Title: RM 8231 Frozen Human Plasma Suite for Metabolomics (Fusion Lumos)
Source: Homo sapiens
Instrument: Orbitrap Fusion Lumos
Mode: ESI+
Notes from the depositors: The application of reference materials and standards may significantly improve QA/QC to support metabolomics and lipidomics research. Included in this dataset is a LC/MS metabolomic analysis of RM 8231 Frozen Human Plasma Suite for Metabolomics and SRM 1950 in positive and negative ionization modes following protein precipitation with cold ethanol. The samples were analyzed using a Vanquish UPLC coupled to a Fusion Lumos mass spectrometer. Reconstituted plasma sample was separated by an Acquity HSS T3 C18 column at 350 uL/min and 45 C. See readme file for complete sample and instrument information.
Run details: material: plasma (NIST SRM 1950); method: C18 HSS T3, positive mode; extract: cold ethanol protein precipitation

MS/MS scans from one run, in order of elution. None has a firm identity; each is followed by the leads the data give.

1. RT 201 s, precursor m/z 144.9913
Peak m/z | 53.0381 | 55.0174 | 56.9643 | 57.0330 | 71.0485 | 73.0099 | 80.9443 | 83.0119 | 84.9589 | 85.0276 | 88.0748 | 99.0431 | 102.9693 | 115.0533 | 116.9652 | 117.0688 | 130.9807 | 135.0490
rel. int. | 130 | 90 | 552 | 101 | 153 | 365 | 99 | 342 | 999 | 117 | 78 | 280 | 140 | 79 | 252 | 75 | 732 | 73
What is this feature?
Fragments with one fitting formula: 83.0119 C4H3O2+.

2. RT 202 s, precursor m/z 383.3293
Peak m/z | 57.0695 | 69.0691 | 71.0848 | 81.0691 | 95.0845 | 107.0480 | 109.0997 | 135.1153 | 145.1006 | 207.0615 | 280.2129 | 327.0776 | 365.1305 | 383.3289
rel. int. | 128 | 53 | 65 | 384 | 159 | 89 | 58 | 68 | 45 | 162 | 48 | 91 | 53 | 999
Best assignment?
[M+H]+ of C27H42O; a weak lead is 3,5-cholestadien-7-one, CC(C)CCCC(C)C1CCC2C3C(=O)C=C4C=CCCC4(C)C3CCC12C or something close to it. (p = 0.50).
Peak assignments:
  57.0695 C4H9+
  69.0691 C5H9+
  71.0848 C5H11+
  81.0691 C6H9+
  95.0845 C7H11+
  107.0480 C7H7O+
  109.0997 C8H13+
  135.1153 C10H15+
  145.1006 C11H13+
  383.3289 precursor
Candidates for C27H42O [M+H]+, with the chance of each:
  3,5-cholestadien-7-one, CC(C)CCCC(C)C1CCC2C3C(=O)C=C4C=CCCC4(C)C3CCC12C: 41%
  CC(C)CCCC(C)C1CCC2C3=CC=C4CC(=O)CCC4(C)C3CCC21C: 20%
  CC(C)CCCC(C)C1CCC2C3=CC(=O)C4CC=CCC4(C)C3CCC21C: 6%
  none of these: 33%

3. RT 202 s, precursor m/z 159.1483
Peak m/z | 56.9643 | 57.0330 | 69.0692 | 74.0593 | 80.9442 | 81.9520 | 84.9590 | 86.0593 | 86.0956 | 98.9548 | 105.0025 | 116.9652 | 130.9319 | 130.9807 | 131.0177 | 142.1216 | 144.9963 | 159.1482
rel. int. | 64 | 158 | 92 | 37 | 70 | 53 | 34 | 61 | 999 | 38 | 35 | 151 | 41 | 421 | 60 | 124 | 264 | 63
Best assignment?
[M+H]+ of C8H18N2O; best candidate, uncertain: C3:0 Cadaverine, CCC(=O)NCCCCCN. (p = 0.59).
Peak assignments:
  57.0330 C3H5O+ (C5H14N2 lost)
  69.0692 C5H9+ (C3H10N2O lost)
  86.0593 C4H8NO+ (C4H11N lost)
  86.0956 C5H12N+ (C3H7NO lost)
  142.1216 C8H16NO+ (NH3 lost)
  159.1482 precursor
Candidates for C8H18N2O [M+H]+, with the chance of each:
  C3:0 Cadaverine, CCC(=O)NCCCCCN: 59%
  none of these: 41%
